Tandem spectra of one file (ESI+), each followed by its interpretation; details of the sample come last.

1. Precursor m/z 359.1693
  x=359.1689 y=162 [C17H27O8+ precursor]
  x=217.1068 y=119 [C10H17O5+]
  x=187.0964 y=731 [C9H15O4+]
  x=161.0808 y=108 [C7H13O4+]
  x=155.0702 y=999
  x=143.0702 y=120 [C7H11O3+]
  x=129.0547 y=256 [C6H9O3+]
  x=115.0756 y=267 [C6H11O2+]
  x=111.0443 y=431 [C6H7O2+]
  x=83.0497 y=152 [C5H7O+]
-> Ion formula probably C17H27O8+. Elutes at 3.9 min.

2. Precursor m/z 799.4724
  x=799.4653 y=999 [C36H72NaO17+ precursor]
  x=741.4238 y=24 [C33H66NaO16+]
  x=521.2923 y=13 [C23H46NaO11+]
  x=433.2422 y=12
  x=345.1888 y=11 [C15H30NaO7+]
  x=271.1509 y=14 [C12H24NaO5+]
  x=257.1354 y=13 [C11H22NaO5+]
  x=185.0787 y=14 [C7H14NaO4+]
  x=155.0684 y=12
  x=111.0433 y=11
-> Ion formula probably C36H72NaO17+. Elutes at 4.1 min.
Possible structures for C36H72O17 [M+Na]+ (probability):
C=CCOCCOCCOCCOCCOCCOCCOCCOCCOCCOCCOCCOCCOCCOCCOCCOCCOC: 0.42
C=COCCCOCCOCCOCCOCCOCCOCCOCCOCCOCCOCCOCCOCCOCCOCCOCCOC: 0.03
something else: 0.55

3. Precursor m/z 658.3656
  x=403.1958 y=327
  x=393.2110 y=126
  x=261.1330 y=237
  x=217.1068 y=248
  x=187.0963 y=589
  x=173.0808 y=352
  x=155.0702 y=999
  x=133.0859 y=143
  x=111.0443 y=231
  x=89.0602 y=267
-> By mass alone: 89.0602 C4H9O2+. Possible markers: 89.0602 (polyethylene glycol unit). No formula scored well. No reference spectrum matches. Elutes at 4.2 min.

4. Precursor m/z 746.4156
  x=404.1995 y=87
  x=403.1958 y=378 [C19H31O9+]
  x=261.1331 y=213 [C12H21O6+]
  x=217.1069 y=200 [C10H17O5+]
  x=187.0963 y=536 [C9H15O4+]
  x=173.0808 y=294
  x=155.0702 y=999
  x=133.0859 y=144
  x=111.0443 y=224 [C6H7O2+]
  x=89.0602 y=253 [C4H9O2+]
-> C33H64NO17+; most likely C33H60O17 as [M+NH4]+. No structure assigned. Elutes at 4.3 min.

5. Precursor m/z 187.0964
  x=187.0964 y=655 [C9H15O4+ precursor]
  x=156.0736 y=95
  x=155.0702 y=999
  x=129.0547 y=185 [C6H9O3+]
  x=127.0755 y=75 [C7H11O2+]
  x=115.0756 y=88 [C6H11O2+]
  x=111.0443 y=290 [C6H7O2+]
  x=101.0601 y=75 [C5H9O2+]
  x=99.0808 y=81 [C6H11O+]
  x=83.0497 y=136 [C5H7O+]
-> C9H15O4+; most likely C9H14O4 as [M+H]+. No structure assigned. Elutes at 4.6 min.

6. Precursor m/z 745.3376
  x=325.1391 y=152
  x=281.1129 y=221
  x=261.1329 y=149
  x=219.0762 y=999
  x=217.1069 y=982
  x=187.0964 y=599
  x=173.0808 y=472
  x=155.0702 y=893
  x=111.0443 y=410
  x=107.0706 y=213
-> By mass alone: 107.0706 C4H11O3+. Tentative formulas, best first: C34H53N2O16+, score 0.20. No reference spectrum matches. Elutes at 4.7 min.

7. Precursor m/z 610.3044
  x=389.1801 y=136 [C18H29O9+]
  x=359.1696 y=122 [C17H27O8+]
  x=261.1331 y=115 [C12H21O6+]
  x=217.1069 y=405 [C10H17O5+]
  x=187.0964 y=746 [C9H15O4+]
  x=173.0808 y=531
  x=155.0702 y=999
  x=129.0548 y=130 [C6H9O3+]
  x=111.0443 y=257 [C6H7O2+]
  x=89.0602 y=104 [C4H9O2+]
-> C27H48NO14+; most likely C27H44O14 as [M+NH4]+. No structure assigned. Elutes at 4.7 min.

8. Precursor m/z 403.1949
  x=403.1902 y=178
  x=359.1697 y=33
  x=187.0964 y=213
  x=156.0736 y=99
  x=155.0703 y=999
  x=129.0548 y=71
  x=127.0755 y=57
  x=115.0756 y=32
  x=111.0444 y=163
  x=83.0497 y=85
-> By mass alone: 83.0497 C5H7O+. Tentative formulas, best first: C19H31O9+, score 0.43; C23H31O4S+, score 0.08. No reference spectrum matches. Elutes at 4.7 min.

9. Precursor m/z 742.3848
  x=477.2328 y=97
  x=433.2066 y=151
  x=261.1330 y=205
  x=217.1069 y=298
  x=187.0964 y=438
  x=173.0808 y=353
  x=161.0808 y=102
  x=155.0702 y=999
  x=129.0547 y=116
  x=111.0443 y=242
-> Tentative formulas, best first: C33H60NO17+, score 0.65. The first would be C33H56O17 as [M+NH4]+. If C33H60NO17+: fragment formulas: 477.2328 C22H37O11+, 433.2066 C20H33O10+, 261.1330 C12H21O6+, 217.1069 C10H17O5+, 187.0964 C9H15O4+, 161.0808 C7H13O4+, 129.0547 C6H9O3+, 111.0443 C6H7O2+. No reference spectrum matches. Elutes at 4.7 min.

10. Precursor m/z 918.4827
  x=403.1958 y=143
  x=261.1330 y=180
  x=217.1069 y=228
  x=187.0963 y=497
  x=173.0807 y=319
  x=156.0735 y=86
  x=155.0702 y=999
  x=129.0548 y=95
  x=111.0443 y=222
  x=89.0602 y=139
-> By mass alone: 89.0602 C4H9O2+. No formula scored well. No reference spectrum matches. Elutes at 4.8 min.

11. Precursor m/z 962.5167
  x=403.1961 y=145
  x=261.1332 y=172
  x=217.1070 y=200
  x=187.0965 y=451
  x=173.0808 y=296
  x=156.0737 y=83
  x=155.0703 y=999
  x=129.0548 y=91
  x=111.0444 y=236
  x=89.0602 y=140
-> By mass alone: 89.0602 C4H9O2+. No formula scored well. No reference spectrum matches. Elutes at 4.8 min.

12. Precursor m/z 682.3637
  x=417.2114 y=236 [C20H33O9+]
  x=217.1068 y=489 [C10H17O5+]
  x=215.1276 y=313 [C11H19O4+]
  x=187.0963 y=477 [C9H15O4+]
  x=173.0807 y=483
  x=161.0807 y=430 [C7H13O4+]
  x=155.0701 y=999
  x=143.0702 y=292 [C7H11O3+]
  x=129.0546 y=274 [C6H9O3+]
  x=111.0443 y=527 [C6H7O2+]
-> C31H56NO15+; most likely C31H52O15 as [M+NH4]+. No structure assigned. Elutes at 5.1 min.

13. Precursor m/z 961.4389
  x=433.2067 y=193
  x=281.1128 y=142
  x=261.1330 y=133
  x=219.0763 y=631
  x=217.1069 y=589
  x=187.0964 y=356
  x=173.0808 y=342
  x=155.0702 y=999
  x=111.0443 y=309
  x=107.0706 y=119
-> By mass alone: 107.0706 C4H11O3+. No formula scored well. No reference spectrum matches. Elutes at 5.2 min.

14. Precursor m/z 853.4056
  x=433.2066 y=95 [C20H33O10+]
  x=403.1959 y=91 [C19H31O9+]
  x=389.1801 y=85 [C18H29O9+]
  x=261.1331 y=75 [C12H21O6+]
  x=217.1069 y=263 [C10H17O5+]
  x=187.0964 y=445 [C9H15O4+]
  x=173.0808 y=223
  x=156.0736 y=89
  x=155.0702 y=999
  x=111.0443 y=240 [C6H7O2+]
-> Ion formula probably C39H65O20+. Elutes at 5.2 min.
Possible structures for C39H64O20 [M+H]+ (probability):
COC(=O)CCCCC(=O)OCCOCCOC(=O)CCCCC(=O)OCCOCCOC(=O)CCCCC(=O)OCCOCCOC(=O)CCCCC(=O)OCCO (in silico): 0.11
something else: 0.89

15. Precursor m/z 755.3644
  x=649.3062 y=101 [C30H49O15+]
  x=434.2100 y=81
  x=433.2066 y=320 [C20H33O10+]
  x=389.1804 y=68 [C18H29O9+]
  x=261.1330 y=152 [C12H21O6+]
  x=217.1069 y=500 [C10H17O5+]
  x=173.0808 y=334
  x=156.0736 y=86
  x=155.0702 y=999
  x=111.0443 y=186 [C6H7O2+]
-> C34H59O18+; most likely C34H58O18 as [M+H]+. No structure assigned. Elutes at 5.3 min.

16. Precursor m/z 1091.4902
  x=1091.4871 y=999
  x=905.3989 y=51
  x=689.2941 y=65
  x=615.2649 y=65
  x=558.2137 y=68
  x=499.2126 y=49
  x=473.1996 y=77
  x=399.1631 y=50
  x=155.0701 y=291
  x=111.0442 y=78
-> No formula scored well. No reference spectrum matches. Elutes at 5.7 min.

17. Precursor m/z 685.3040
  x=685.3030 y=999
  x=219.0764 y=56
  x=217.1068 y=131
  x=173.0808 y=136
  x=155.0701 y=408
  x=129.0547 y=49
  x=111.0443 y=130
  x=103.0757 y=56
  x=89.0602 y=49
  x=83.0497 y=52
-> By mass alone: 89.0602 C4H9O2+, 83.0497 C5H7O+. No formula scored well. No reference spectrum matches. Elutes at 5.8 min.

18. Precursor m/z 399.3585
  x=297.2978 y=258
  x=296.2945 y=999 [C19H38NO+]
-> [M+H]+ of C23H46N2O3; probably pendecamaine, CCCCCCCCCCCCCCCC(=O)NCCC[N+](C)(C)CC(=O)[O-] or a near isomer. Elutes at 6.1 min.
Possible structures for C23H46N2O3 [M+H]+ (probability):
pendecamaine, CCCCCCCCCCCCCCCC(=O)NCCC[N+](C)(C)CC(=O)[O-]: 0.80
something else: 0.20

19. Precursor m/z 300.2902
  x=300.2896 y=999 [C18H38NO2+ precursor]
  x=284.2661 y=201
  x=283.2677 y=692
  x=282.2787 y=287 [C18H36NO+]
  x=109.1027 y=288
  x=97.1016 y=273 [C7H13+]
  x=95.0859 y=490 [C7H11+]
  x=85.1017 y=225 [C6H13+]
  x=83.0861 y=286 [C6H11+]
  x=81.0704 y=380 [C6H9+]
-> Ion formula C18H38NO2+; adduct and structure open. Elutes at 7.2 min.

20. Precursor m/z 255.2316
  x=219.2106 y=852 [C16H27+]
  x=149.1324 y=679
  x=144.1747 y=999
  x=135.1168 y=769 [C10H15+]
  x=121.1013 y=645 [C9H13+]
  x=107.0858 y=526 [C8H11+]
  x=97.1016 y=802 [C7H13+]
  x=95.0860 y=711 [C7H11+]
  x=83.0861 y=903 [C6H11+]
  x=81.0704 y=720 [C6H9+]
-> Ion formula C16H31O2+; adduct and structure open. Likely class: Fatty Acyls. Elutes at 7.6 min.

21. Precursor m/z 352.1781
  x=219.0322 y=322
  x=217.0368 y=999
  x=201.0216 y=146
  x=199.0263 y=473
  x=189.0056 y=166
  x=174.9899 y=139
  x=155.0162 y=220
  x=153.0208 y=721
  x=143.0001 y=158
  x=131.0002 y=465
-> Reads as metal adduct ion. Elutes at 7.7 min.

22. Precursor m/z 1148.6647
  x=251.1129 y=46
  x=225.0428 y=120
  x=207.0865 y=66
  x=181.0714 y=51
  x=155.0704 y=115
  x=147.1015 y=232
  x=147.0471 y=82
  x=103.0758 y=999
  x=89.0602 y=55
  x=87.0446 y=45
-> By mass alone: 103.0758 C5H11O2+, 89.0602 C4H9O2+. No formula scored well. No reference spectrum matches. Elutes at 7.7 min.

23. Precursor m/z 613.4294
  x=613.4283 y=999 [C32H62NaO9+ precursor]
  x=299.0614 y=15
  x=225.0424 y=19
  x=147.1015 y=47 [C7H15O3+]
  x=147.0472 y=33
  x=133.0856 y=24
  x=103.0757 y=239 [C5H11O2+]
  x=95.0163 y=29
  x=91.0579 y=18
  x=89.0602 y=43
-> C32H62NaO9+; most likely C32H62O9 as [M+Na]+. No structure assigned. Elutes at 8.2 min.

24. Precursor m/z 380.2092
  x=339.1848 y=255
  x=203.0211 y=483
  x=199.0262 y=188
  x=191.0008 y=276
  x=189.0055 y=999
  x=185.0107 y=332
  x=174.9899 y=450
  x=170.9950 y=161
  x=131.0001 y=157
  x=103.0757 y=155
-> Reads as metal adduct ion. Elutes at 8.4 min.

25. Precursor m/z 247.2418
  x=247.2419 y=898 [C18H31+ precursor]
  x=149.1325 y=376 [C11H17+]
  x=135.1168 y=483 [C10H15+]
  x=124.0871 y=999
  x=121.1013 y=559 [C9H13+]
  x=109.1015 y=252 [C8H13+]
  x=107.0859 y=325 [C8H11+]
  x=95.0859 y=426 [C7H11+]
  x=93.0703 y=270 [C7H9+]
  x=81.0705 y=344 [C6H9+]
-> Ion formula C18H31+; adduct and structure open. Elutes at 8.4 min.
Possible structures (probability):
octadeca-7,9,12-trien-6-ol, CCCCCC=CCC=CC=CC(O)CCCCC as [M+H-H2O]+: 0.16
octadeca-9,12,15-trien-8-ol, CCC=CCC=CCC=CC(O)CCCCCCC as [M+H-H2O]+: 0.08
octadeca-3,6,9,12-tetraene, CCC=CCC=CCC=CCC=CCCCCC as [M+H]+: 0.06
something else: 0.70

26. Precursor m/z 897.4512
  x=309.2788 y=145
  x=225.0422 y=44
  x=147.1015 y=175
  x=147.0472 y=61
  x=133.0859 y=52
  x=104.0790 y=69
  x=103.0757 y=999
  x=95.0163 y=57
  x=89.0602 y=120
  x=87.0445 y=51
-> By mass alone: 89.0602 C4H9O2+, 87.0445 C4H7O2+. No formula scored well. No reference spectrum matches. Elutes at 10.7 min.

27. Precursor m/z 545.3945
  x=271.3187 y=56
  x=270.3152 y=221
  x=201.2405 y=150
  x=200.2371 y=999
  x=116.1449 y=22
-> Tentative formulas, best first: C32H53N2O5+, score 0.14. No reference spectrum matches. Elutes at 10.9 min.

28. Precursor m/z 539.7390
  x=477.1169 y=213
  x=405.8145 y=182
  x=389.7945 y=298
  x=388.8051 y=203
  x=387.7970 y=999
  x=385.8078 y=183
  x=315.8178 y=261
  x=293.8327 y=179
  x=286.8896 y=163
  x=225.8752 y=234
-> Reads as inorganic or metal-containing ion. Elutes at 11.0 min.

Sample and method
Source: Homo sapiens
MS platform: Q Exactive
Preparation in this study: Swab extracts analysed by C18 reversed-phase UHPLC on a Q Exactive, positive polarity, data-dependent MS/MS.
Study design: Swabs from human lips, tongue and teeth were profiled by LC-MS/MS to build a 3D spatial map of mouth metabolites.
Method: C18 RP-UHPLC, Q Exactive, positive mode
Material: mouth swab
Study: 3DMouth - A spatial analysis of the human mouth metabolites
